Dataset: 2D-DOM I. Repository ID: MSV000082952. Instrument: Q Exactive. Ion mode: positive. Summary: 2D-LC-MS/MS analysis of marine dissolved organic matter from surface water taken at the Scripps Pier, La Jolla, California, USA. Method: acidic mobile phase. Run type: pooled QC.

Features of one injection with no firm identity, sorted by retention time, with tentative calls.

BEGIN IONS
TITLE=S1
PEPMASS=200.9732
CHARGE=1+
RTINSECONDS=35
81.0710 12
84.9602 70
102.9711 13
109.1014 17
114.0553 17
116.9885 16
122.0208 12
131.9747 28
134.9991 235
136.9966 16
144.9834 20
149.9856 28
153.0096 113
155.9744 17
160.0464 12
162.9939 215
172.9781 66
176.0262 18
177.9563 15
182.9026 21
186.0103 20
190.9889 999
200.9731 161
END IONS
Reads as calcium adduct ion (CaC8H3NO3+). (p = 0.93)

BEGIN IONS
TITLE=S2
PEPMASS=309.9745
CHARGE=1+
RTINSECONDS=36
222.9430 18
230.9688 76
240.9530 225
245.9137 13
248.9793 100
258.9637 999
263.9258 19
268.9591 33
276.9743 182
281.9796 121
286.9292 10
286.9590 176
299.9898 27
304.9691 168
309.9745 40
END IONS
Likely inorganic or metal-containing ion. (p = 0.80)

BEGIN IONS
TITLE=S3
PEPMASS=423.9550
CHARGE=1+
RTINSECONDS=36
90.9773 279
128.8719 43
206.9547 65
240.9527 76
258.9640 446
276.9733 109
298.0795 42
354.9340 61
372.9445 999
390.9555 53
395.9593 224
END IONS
Likely inorganic or metal-containing ion. (p = 0.80)

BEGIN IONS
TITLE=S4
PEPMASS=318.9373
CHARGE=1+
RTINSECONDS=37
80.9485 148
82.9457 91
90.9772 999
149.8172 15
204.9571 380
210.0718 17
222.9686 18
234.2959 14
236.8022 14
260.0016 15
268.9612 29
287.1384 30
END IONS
Likely inorganic or metal-containing ion. (p = 0.80)

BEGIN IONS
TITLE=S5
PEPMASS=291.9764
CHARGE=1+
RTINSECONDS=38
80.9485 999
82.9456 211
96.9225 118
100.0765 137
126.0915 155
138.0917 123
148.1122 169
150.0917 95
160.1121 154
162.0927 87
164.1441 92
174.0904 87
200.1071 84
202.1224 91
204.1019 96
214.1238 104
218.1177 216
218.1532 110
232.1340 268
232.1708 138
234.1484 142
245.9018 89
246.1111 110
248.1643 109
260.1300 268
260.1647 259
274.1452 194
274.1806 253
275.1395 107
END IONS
No confident match or formula.

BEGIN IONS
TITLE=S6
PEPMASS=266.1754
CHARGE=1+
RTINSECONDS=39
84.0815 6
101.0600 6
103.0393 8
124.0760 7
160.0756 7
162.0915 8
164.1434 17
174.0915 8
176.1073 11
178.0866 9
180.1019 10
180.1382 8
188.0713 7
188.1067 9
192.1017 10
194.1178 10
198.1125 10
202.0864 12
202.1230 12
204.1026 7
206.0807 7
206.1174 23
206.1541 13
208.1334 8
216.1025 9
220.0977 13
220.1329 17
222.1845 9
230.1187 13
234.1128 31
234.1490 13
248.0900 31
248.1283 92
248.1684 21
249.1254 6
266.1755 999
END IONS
Best ion formula, uncertain: C15H24NO3+.

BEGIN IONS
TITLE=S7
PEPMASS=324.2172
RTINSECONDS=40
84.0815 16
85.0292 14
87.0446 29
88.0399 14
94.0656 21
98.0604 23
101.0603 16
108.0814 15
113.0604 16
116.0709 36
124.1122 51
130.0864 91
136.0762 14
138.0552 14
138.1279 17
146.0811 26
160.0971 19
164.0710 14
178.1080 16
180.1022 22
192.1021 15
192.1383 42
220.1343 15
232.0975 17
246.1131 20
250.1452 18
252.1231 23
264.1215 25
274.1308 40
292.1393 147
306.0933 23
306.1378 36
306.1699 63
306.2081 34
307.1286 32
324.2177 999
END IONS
Best ion formula, uncertain: C18H30NO4+. (p = 0.60).
Assigned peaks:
- 84.0815 C5H10N+
- 85.0292 C4H5O2+
- 87.0446 C4H7O2+
- 88.0399 C3H6NO2+
- 94.0656 C6H8N+
- 98.0604 C5H8NO+
- 101.0603 C5H9O2+
- 108.0814 C7H10N+
- 113.0604 C6H9O2+
- 116.0709 C5H10NO2+
- 124.1122 C8H14N+
- 130.0864 C6H12NO2+
- 136.0762 C8H10NO+
- 138.0552 C7H8NO2+
- 138.1279 C9H16N+
- 146.0811 C6H12NO3+
- 160.0971 C7H14NO3+
- 164.0710 C9H10NO2+
- 178.1080 C7H16NO4+
- 180.1022 C10H14NO2+
- 192.1021 C11H14NO2+
- 192.1383 C12H18NO+
- 220.1343 C13H18NO2+
- 250.1452 C14H20NO3+ loss of C4H10O
- 252.1231 C13H18NO4+ loss of C5H12
- 306.2081 C18H28NO3+ loss of H2O
- 324.2177 precursor

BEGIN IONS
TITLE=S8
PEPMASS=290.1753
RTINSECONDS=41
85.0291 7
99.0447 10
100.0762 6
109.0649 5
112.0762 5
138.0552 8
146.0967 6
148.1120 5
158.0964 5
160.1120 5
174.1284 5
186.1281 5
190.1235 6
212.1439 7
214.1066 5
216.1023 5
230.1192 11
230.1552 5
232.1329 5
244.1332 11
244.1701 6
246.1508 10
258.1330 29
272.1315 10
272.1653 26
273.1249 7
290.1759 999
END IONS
Composition C17H24NO3+; not identified further. (p = 0.95).
Assigned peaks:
- 85.0291 C4H5O2+
- 99.0447 C5H7O2+
- 100.0762 C5H10NO+
- 109.0649 C7H9O+
- 112.0762 C6H10NO+
- 138.0552 C7H8NO2+
- 146.0967 C10H12N+
- 148.1120 C10H14N+
- 158.0964 C11H12N+
- 160.1120 C11H14N+
- 174.1284 C12H16N+
- 186.1281 C13H16N+
- 190.1235 C12H16NO+
- 212.1439 C15H18N+ loss of C2H6O3
- 216.1023 C13H14NO2+ loss of C4H10O
- 230.1192 C14H16NO2+ loss of C3H8O
- 230.1552 C15H20NO+ loss of C2H4O2
- 244.1332 C15H18NO2+ loss of C2H6O
- 244.1701 C16H22NO+ loss of CH2O2
- 272.1653 C17H22NO2+ loss of H2O
- 290.1759 precursor
